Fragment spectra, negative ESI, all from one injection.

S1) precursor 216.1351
54.033;12,
87.056;14,
88.039;383 "C3H6NO2-",
97.076;14,
144.113;28 "C6H14N3O-",
145.098;25 "C6H13N2O2-",
155.118;15 "C8H15N2O-",
172.145;147 "C8H18N3O-",
216.135;999 "precursor"
Identity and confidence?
[M-H]- of C9H19N3O3; probably lysyl-alanine, CC(NC(=O)C(N)CCCCN)C(=O)O or a near isomer. Class: Carboxylic acids and derivatives. RT 3.0 min. Collision energy 57.
Possible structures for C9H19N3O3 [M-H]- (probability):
77% lysyl-alanine, CC(NC(=O)C(N)CCCCN)C(=O)O
23% other

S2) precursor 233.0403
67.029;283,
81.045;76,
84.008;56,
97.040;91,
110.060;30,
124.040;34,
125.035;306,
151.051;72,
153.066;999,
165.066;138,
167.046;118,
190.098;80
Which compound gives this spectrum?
Best ion formula, uncertain: C8H11N2O4S-. The selected precursor is its M+2 isotope peak. The spectrum may be mixed. RT 2.2 min. Collision energy 57.

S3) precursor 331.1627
73.040;205 "C2H5N2O-",
91.900;90,
102.055;251 "C4H8NO2-",
128.034;467 "C5H6NO3-",
145.027;93,
145.098;183 "C6H13N2O2-",
154.098;110 "C7H12N3O-",
156.113;90 "C7H14N3O-",
173.111;92,
186.160;170 "C9H20N3O-",
187.960;95,
202.118;433 "C8H16N3O3-",
206.760;111,
331.163;999 "precursor"
What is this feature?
Likely formula C13H24N4O6 ([M-H]-, ion C13H23N4O6-). This scan alone may not settle the call. RT 3.0 min. Collision energy 57.
Possible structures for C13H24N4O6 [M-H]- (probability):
39% Gly-Lys-Glu, NCCCCC(NC(=O)CN)C(=O)NC(CCC(=O)O)C(=O)O
61% other

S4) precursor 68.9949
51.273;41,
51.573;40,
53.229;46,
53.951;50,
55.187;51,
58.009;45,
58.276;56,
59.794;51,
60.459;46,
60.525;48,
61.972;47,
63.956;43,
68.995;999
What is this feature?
Reads as inorganic or metal-containing ion. RT 3.8 min. Collision energy 57.

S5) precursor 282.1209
55.036;102,
77.911;109,
108.055;144 "C5H6N3-",
127.051;452 "C5H7N2O2-",
145.061;190 "C5H9N2O3-",
282.120;999 "precursor"
What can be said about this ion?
Likely formula C11H17N5O4 ([M-H]-, ion C11H16N5O4-). Class: Carboxylic acids and derivatives. RT 3.0 min. Collision energy 57.
Possible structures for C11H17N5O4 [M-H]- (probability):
14% glutaminylhistidine, NC(=O)CCC(N)C(=O)NC(Cc1cnc[nH]1)C(=O)O
4% Histidylglutamine, NC(=O)CCC(NC(=O)C(N)Cc1c[nH]cn1)C(=O)O
82% other

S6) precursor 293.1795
65.970;51,
79.956;139,
96.959;999 "HO4S-",
206.757;51,
221.155;92,
236.105;56,
293.179;807 "precursor"
Annotation?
Tentatively Myristyl sulfate, CCCCCCCCCCCCCCOS(=O)(=O)O or a related isomer (C14H30O4S, [M-H]-). Class: Organic sulfuric acids and derivatives. RT 0.4 min. Collision energy 57.
Possible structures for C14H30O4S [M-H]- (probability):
51% Myristyl sulfate, CCCCCCCCCCCCCCOS(=O)(=O)O
11% sodium-tetradecyl-sulfate, CCCCC(CC)CCC(CC(C)C)OS(=O)(=O)O
38% other

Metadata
Acquired on: Thermo Q Exactive HF hybrid Orbitrap
Run type: medium control
Dose: 20 µM
Treatment: Olanzapine
Medium: Brain Heart Infusion
Material: bacterial growth medium
Sample: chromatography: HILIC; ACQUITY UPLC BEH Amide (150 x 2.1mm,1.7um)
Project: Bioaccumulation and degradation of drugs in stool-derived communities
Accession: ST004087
